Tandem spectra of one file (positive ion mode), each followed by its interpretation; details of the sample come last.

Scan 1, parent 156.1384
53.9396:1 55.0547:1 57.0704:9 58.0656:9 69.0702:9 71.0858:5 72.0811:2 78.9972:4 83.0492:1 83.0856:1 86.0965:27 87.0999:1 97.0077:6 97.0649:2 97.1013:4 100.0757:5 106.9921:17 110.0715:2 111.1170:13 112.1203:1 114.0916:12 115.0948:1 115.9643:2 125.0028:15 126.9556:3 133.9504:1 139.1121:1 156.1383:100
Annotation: A weak lead: FA 9:1 amide, C9H17NO, [M+H]+. Eluted at 2.4 min.
Fragment ions: m/z 156.1383 C9H18NO+ (precursor) | m/z 139.1121 C9H15O+ (loss of NH3) | m/z 114.0916 C6H12NO+ (loss of C3H6) | m/z 111.1170 C8H15+ (loss of CH3NO) | m/z 100.0757 C5H10NO+ (loss of C4H8) | m/z 97.1013 C7H13+ (loss of C2H5NO) | m/z 97.0649 C6H9O+ (loss of C3H9N) | m/z 86.0965 C5H12N+ (loss of C4H6O) | m/z 83.0492 C5H7O+ (loss of C4H11N) | m/z 72.0811 C4H10N+ (loss of C5H8O) | m/z 71.0858 C5H11+ (loss of C4H7NO) | m/z 69.0702 C5H9+ (loss of C4H9NO) | m/z 58.0656 C3H8N+ (loss of C6H10O) | m/z 57.0704 C4H9+ (loss of C5H9NO)

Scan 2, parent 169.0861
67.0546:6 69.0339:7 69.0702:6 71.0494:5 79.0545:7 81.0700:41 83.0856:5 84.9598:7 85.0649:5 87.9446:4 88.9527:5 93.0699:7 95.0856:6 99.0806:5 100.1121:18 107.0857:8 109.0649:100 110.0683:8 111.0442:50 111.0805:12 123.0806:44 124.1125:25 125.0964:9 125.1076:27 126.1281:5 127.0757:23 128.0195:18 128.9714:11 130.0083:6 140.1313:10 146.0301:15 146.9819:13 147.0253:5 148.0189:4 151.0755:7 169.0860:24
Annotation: Ion C9H13O3+, likely [M+H]+ of C9H12O3; structure open. Eluted at 2.4 min.
Fragment ions: m/z 169.0860 C9H13O3+ (precursor) | m/z 151.0755 C9H11O2+ (loss of H2O) | m/z 127.0757 C7H11O2+ (loss of C2H2O) | m/z 125.0964 C8H13O+ (loss of CO2) | m/z 123.0806 C8H11O+ (loss of CH2O2) | m/z 111.0805 C7H11O+ (loss of C2H2O2) | m/z 111.0442 C6H7O2+ (loss of C3H6O) | m/z 109.0649 C7H9O+ (loss of C2H4O2) | m/z 107.0857 C8H11+ (loss of CH2O3) | m/z 99.0806 C6H11O+ (loss of C3H2O2) | m/z 95.0856 C7H11+ (loss of C2H2O3) | m/z 93.0699 C7H9+ (loss of C2H4O3) | m/z 85.0649 C5H9O+ (loss of C4H4O2) | m/z 83.0856 C6H11+ (loss of C3H2O3) | m/z 81.0700 C6H9+ (loss of C3H4O3) | m/z 79.0545 C6H7+ (loss of C3H6O3) | m/z 71.0494 C4H7O+ (loss of C5H6O2) | m/z 69.0702 C5H9+ | m/z 69.0339 C4H5O+ | m/z 67.0546 C5H7+

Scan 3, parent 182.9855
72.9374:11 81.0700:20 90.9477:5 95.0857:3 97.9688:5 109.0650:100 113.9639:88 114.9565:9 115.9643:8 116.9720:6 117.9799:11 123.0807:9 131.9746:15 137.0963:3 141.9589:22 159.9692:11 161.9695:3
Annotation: Likely iron adduct ion: FeC5H7N2O2+. Eluted at 2.4 min.

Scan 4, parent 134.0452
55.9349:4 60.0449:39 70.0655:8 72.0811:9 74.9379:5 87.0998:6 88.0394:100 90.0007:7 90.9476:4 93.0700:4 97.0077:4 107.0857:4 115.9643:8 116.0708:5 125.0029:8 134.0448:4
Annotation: Likely Iminodiacetic acid, O=C(O)CNCC(=O)O (C4H7NO4, [M+H]+). Class: Carboxylic acids and derivatives. Eluted at 2.4 min.
Candidates for C4H7NO4 [M+H]+, with the chance of each: 0.81 Iminodiacetic acid, O=C(O)CNCC(=O)O | 0.19 none of these
Fragment ions: m/z 134.0448 C4H8NO4+ (precursor) | m/z 88.0394 C3H6NO2+ (loss of CH2O2) | m/z 60.0449 C2H6NO+ (loss of C2H2O3)

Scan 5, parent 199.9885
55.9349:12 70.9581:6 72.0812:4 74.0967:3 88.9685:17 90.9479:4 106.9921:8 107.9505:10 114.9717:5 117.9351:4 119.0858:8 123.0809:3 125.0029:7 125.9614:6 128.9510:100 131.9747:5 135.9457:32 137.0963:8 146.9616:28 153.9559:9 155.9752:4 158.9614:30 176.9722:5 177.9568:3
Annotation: Likely inorganic or metal-containing ion. Eluted at 2.4 min.

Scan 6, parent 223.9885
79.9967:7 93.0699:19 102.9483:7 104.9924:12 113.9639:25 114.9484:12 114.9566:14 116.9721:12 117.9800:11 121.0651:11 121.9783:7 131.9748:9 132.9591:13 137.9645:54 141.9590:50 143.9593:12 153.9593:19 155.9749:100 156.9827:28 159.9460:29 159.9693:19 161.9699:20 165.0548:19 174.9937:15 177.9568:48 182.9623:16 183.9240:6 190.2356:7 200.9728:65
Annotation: Likely inorganic or metal-containing ion. Eluted at 2.4 min.

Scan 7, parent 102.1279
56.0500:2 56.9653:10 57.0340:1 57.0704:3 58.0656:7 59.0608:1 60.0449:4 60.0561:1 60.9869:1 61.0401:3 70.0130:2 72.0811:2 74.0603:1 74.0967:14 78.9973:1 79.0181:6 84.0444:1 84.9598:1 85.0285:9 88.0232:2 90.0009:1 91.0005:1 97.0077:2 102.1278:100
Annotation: Ion C6H16N+, likely [M+H]+ of C6H15N; structure open. Eluted at 2.4 min.

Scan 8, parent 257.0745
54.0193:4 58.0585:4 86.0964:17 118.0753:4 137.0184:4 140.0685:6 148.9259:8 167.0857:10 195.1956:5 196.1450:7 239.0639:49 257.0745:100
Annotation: Ion C14H13N2OS+, likely [M+H]+ of C14H12N2OS; structure open. This scan alone may not settle the call. Eluted at 2.5 min.
Candidates for C14H12N2OS [M+H]+, with the chance of each: 0.07 [2-amino-5-(1,3-benzothiazol-2-yl)phenyl]methanol, Nc1ccc(-c2nc3ccccc3s2)cc1CO | 0.04 OCc1nc2ccc(Sc3ccccc3)cc2[nH]1 (in silico) | 0.89 none of these
Fragment ions: m/z 257.0745 C14H13N2OS+ (precursor) | m/z 239.0639 C14H11N2S+ (loss of H2O) | m/z 167.0857 C13H11+ (loss of CH2N2OS)

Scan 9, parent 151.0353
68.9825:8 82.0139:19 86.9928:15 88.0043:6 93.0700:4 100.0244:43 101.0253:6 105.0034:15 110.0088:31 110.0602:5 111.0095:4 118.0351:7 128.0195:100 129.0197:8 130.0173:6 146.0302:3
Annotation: Likely magnesium adduct ion: MgC5H7N2O2+. Eluted at 2.5 min.

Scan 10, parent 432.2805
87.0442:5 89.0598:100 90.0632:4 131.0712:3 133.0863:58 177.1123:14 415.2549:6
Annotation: Likely Nonaethylene glycol, OCCOCCOCCOCCOCCOCCOCCOCCOCCO (C18H38O10, [M+NH4]+). Class: Organooxygen compounds. Eluted at 2.5 min.
Candidates for C18H38O10 [M+NH4]+, with the chance of each: 0.87 Nonaethylene glycol, OCCOCCOCCOCCOCCOCCOCCOCCOCCO | 0.13 none of these
Fragment ions: m/z 415.2549 C18H39O10+ (loss of NH3) | m/z 177.1123 C8H17O4+ (piece *CCOCCOCCOCCO) | m/z 133.0863 C6H13O3+ (piece *CCOCCOCCO) | m/z 89.0598 C4H9O2+ (piece *CCOCCO) | m/z 87.0442 C4H7O2+

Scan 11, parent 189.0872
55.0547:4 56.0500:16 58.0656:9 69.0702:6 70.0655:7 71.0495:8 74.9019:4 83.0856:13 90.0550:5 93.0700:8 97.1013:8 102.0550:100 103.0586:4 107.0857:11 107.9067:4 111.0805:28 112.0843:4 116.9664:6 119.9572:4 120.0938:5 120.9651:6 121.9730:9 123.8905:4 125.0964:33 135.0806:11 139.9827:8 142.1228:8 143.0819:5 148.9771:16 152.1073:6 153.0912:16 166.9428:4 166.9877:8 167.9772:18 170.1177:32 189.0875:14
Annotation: The ion is C7H13N2O4+. This scan alone may not settle the call. Eluted at 2.5 min.

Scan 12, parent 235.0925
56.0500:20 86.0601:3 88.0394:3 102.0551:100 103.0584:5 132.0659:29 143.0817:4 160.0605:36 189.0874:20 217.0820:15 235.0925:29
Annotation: Likely Ethylenediaminetriacetic acid, O=C(O)CNCCN(CC(=O)O)CC(=O)O (C8H14N2O6, [M+H]+). Class: Carboxylic acids and derivatives. Eluted at 2.5 min.
Candidates for C8H14N2O6 [M+H]+, with the chance of each: 0.71 Ethylenediaminetriacetic acid, O=C(O)CNCCN(CC(=O)O)CC(=O)O | 0.29 none of these
Fragment ions: m/z 235.0925 C8H15N2O6+ (precursor) | m/z 217.0820 C8H13N2O5+ (loss of H2O) | m/z 189.0874 C7H13N2O4+ (loss of CH2O2) | m/z 160.0605 C6H10NO4+ (piece *CCN(CC(=O)O)CC(=O)O) | m/z 132.0659 C5H10NO3+ | m/z 102.0551 C4H8NO2+ (piece *CCNCC(=O)O) | m/z 56.0500 C3H6N+

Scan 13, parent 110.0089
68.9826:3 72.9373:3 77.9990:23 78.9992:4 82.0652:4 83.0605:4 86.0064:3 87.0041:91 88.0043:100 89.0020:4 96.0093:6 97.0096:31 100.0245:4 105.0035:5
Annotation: Likely magnesium adduct ion: MgC3H4NO2+. This scan alone may not settle the call. Eluted at 2.5 min.

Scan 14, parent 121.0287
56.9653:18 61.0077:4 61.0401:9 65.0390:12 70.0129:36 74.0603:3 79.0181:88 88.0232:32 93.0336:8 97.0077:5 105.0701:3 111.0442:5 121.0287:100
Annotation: [M+H-H2O]+ of C7H6O3; best candidate, uncertain: Salicylic acid, O=C(O)c1ccccc1O. Eluted at 2.5 min.
Candidates for C7H6O3 [M+H-H2O]+, with the chance of each: 0.52 Salicylic acid, O=C(O)c1ccccc1O | 0.48 none of these
Fragment ions: m/z 121.0287 C7H5O2+ (precursor) | m/z 93.0336 C6H5O+ (loss of CO) | m/z 79.0181 C5H3O+ (loss of C2H2O) | m/z 65.0390 C5H5+ (loss of C2O2)

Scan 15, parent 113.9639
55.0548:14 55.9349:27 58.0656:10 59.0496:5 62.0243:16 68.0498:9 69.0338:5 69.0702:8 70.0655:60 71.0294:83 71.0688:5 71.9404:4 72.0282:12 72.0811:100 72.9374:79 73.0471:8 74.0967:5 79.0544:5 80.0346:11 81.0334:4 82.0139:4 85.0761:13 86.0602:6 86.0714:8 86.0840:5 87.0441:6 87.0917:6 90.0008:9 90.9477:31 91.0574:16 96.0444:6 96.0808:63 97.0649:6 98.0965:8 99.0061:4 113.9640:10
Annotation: Likely iron adduct ion: FeC2H4NO+. This scan alone may not settle the call. Eluted at 2.5 min.

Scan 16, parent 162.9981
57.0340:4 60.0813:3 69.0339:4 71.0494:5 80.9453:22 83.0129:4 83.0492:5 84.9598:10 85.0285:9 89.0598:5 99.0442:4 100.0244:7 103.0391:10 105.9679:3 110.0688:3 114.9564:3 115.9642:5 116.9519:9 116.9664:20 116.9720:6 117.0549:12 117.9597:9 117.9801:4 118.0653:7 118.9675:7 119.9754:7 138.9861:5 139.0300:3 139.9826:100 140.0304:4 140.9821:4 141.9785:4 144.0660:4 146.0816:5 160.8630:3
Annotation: Likely inorganic or metal-containing ion. This scan alone may not settle the call. Eluted at 2.6 min.

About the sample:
Source: Homo sapiens
Mass spectrometer: Q Exactive
Study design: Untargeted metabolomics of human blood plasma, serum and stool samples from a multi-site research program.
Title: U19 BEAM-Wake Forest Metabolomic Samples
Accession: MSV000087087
